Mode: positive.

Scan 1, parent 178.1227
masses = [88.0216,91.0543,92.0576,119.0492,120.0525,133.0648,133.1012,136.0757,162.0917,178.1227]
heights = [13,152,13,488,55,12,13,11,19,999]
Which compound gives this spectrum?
By mass alone: 91.0543 C7H7+. No formula scored well. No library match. RT = 135 s

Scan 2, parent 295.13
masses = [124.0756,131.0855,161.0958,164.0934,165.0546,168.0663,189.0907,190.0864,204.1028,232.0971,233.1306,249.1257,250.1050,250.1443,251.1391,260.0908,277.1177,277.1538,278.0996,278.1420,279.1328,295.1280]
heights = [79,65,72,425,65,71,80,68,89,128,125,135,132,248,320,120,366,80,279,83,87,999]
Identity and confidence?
Probably not a sample metabolite as such: calcium adduct ion, CaC11H24N2O3Na+. Estimated probability 0.54. RT = 138 s

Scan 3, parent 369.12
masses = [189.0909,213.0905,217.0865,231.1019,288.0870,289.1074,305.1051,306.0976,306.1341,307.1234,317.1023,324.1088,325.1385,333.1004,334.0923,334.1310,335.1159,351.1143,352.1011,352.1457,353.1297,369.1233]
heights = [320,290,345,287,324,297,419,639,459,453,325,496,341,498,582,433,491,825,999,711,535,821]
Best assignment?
Likely metal adduct ion. Estimated probability 0.52. RT = 137 s

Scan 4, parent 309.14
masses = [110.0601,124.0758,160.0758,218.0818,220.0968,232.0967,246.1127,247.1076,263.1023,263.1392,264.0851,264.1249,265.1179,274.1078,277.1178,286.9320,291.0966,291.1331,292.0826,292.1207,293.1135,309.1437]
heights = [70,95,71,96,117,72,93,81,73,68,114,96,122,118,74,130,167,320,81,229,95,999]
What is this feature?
Probably not a sample metabolite as such: calcium adduct ion, CaC12H29O4S+. Estimated probability 0.63. RT = 137 s

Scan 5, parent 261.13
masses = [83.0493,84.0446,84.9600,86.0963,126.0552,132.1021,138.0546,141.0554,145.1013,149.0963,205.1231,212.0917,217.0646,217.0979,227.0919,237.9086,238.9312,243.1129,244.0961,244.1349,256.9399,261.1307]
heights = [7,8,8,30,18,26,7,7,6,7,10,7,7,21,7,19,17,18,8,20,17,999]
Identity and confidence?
By mass alone: 145.1013 C11H13+. No formula scored well. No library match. RT = 139 s

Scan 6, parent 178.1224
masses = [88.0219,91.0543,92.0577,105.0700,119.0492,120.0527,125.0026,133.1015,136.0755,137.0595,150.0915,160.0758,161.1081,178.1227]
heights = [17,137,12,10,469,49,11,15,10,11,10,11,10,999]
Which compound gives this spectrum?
By mass alone: 91.0543 C7H7+. No formula scored well. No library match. RT = 141 s

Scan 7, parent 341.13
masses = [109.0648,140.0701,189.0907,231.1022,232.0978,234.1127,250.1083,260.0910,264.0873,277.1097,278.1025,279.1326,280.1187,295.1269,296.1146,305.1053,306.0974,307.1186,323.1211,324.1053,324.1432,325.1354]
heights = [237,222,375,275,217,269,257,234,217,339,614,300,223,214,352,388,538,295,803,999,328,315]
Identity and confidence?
Likely metal adduct ion. Estimated probability 0.65. RT = 134 s

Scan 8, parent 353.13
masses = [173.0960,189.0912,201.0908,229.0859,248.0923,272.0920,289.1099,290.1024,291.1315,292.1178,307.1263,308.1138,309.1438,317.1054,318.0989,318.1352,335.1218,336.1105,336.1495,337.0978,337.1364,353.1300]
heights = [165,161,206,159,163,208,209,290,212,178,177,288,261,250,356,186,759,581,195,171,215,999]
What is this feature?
No formula scored well. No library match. RT = 135 s

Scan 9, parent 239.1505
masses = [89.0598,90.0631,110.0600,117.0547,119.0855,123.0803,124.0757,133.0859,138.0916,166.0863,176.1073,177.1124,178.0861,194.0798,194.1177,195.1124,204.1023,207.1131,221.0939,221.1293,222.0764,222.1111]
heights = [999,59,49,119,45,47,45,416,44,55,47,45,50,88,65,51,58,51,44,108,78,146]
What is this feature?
By mass alone: 89.0598 C4H9O2+. No formula scored well. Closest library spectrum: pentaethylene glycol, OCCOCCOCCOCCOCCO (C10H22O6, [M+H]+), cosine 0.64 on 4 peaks; too weak to name it. RT = 134 s

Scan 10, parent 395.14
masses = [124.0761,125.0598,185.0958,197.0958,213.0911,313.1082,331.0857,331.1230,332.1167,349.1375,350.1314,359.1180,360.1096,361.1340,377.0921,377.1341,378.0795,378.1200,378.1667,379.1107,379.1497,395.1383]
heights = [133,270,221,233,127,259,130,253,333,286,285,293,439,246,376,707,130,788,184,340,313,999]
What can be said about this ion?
Likely metal adduct ion. Estimated probability 0.61. RT = 135 s

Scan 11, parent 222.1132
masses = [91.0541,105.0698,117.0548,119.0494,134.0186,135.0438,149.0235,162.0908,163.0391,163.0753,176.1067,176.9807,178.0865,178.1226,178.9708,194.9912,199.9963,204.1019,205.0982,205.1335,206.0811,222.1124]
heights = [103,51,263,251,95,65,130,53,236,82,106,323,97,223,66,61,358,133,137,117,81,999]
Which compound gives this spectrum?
By mass alone: 117.0548 C5H9O3+, 105.0698 C8H9+, 91.0541 C7H7+. No formula scored well. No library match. RT = 139 s

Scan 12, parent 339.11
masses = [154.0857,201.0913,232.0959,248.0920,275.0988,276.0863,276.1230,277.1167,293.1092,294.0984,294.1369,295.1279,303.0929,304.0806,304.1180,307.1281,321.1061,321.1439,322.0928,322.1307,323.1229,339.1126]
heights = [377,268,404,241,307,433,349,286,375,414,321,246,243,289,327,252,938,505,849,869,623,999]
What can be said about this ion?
No formula scored well. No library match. RT = 136 s

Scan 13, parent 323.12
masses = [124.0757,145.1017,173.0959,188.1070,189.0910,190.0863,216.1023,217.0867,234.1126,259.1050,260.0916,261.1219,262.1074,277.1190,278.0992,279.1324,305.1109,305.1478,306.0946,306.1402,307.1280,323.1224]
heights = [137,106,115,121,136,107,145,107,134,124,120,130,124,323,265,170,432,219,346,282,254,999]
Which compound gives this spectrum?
By mass alone: 145.1017 C11H13+. No formula scored well. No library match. RT = 138 s

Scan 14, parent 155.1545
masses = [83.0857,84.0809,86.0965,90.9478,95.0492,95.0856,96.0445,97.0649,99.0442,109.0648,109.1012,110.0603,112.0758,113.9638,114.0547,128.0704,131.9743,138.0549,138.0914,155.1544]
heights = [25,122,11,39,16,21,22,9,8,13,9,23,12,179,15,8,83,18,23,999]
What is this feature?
By mass alone: 95.0856 C7H11+, 84.0809 C5H10N+, 83.0857 C6H11+. No formula scored well. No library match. RT = 137 s

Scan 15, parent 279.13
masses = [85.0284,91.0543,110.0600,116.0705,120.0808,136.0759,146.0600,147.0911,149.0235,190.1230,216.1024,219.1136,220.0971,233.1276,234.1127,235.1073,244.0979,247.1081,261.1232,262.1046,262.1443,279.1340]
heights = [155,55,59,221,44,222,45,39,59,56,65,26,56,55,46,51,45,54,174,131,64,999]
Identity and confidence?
By mass alone: 116.0705 C5H10NO2+, 91.0543 C7H7+, 85.0284 C4H5O2+. No formula scored well. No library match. RT = 135 s

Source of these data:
Source given for the study: environmental samples
MS platform: Q Exactive
Preparation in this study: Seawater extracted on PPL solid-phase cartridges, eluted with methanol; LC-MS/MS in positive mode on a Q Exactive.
This injection: method: positive mode; extract: PPL solid-phase extraction; material: seawater dissolved organic matter
Title: Marine DOM Hawaii K-Bay Survey
Tags: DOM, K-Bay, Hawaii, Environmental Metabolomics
